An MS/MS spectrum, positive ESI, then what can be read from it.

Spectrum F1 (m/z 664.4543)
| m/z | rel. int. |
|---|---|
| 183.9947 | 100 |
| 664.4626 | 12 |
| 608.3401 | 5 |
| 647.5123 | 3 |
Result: Ion formula probably C34H67NO9P+. A better scan would help confirm this. Retention 9.4 min.

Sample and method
MS platform: LTQ Velos ETD
Method: LC-MS/MS lipidomics positive mode
Run type: pooled QC
Dataset: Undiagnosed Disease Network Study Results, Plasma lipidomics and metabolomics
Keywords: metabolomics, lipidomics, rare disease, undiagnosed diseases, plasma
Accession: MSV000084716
